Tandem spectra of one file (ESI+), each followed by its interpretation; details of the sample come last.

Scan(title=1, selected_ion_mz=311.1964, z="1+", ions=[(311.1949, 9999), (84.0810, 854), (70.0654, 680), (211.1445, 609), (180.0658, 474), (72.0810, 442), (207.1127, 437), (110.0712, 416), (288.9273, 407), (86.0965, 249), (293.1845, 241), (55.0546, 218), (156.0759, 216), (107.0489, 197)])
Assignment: Best ion formula, uncertain: C16H27N2O4+. Elutes at 149 s.

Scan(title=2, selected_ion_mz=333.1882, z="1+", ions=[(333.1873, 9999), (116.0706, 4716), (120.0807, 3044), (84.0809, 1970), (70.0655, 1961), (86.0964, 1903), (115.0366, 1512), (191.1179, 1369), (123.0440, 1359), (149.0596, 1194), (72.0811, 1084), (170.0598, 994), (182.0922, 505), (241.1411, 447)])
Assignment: Small ions: 120.0807 C8H10N+, 116.0706 C5H10NO2+, 86.0964 C5H12N+, 84.0809 C5H10N+, 72.0811 C4H10N+, 70.0655 C4H8N+. Often a marker: 120.0807 (phenylalanine immonium), 86.0964 (leucine or isoleucine immonium), 84.0809 (lysine or pipecolate immonium); isomers are possible. No formula scored well. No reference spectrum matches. Elutes at 149 s.

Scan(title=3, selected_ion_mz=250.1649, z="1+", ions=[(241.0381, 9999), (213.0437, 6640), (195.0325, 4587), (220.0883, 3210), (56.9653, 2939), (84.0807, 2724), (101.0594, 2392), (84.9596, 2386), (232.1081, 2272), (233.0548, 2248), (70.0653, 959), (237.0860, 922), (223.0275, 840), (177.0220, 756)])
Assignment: Best ion formula, uncertain: C11H24NO5+. Another ion of the same compound would help confirm this. Much of the strong signal is not assigned to this ion. Elutes at 154 s.

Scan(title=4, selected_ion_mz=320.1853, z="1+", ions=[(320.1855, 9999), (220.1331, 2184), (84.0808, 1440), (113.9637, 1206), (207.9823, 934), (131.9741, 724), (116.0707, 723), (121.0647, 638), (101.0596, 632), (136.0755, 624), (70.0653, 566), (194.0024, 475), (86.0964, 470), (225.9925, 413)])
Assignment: C18H26NO4+; most likely C18H25NO4 as [M+H]+. No structure assigned. Elutes at 155 s.

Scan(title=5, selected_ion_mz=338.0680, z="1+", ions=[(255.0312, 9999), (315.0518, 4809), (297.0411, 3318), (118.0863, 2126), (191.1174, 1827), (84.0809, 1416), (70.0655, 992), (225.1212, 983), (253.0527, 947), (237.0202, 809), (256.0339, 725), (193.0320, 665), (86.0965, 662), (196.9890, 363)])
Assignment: Small ions: 118.0863 C5H12NO2+, 86.0965 C5H12N+, 84.0809 C5H10N+, 70.0655 C4H8N+. No formula scored well. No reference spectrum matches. Elutes at 165 s.

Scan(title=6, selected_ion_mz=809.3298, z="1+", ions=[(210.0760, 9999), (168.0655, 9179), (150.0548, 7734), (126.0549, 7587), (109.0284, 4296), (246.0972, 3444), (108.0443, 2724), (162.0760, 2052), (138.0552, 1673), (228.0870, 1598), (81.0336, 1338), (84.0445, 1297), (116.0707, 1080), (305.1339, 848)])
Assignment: Small ions: 138.0552 C7H8NO2+, 116.0707 C5H10NO2+, 84.0445 C4H6NO+. No formula scored well. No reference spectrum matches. Elutes at 170 s.

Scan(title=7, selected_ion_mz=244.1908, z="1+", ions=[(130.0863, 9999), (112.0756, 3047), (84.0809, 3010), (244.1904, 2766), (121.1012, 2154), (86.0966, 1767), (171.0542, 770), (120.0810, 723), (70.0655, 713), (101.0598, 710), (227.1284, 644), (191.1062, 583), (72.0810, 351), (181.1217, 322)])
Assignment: C13H26NO3+; most likely C13H25NO3 as [M+H]+. No structure assigned. Elutes at 172 s.

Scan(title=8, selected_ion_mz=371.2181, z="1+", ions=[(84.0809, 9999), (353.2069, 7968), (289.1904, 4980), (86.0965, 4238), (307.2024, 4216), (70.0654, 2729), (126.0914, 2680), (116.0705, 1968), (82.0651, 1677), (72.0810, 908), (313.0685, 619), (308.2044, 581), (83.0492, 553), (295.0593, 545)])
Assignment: Neutral losses: H2O to 353.2069, CH2O2 + H2O to 307.2024. Best ion formula, uncertain: C18H31N2O6+. Elutes at 174 s.

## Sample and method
Species: Mus musculus
Mass spectrometer: Q Exactive
Preparation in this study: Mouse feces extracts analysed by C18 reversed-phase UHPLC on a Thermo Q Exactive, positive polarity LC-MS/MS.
This injection: medium: normal chow diet; material: feces; genotype: wild type
Data set: SEED - Fpr1
Tags: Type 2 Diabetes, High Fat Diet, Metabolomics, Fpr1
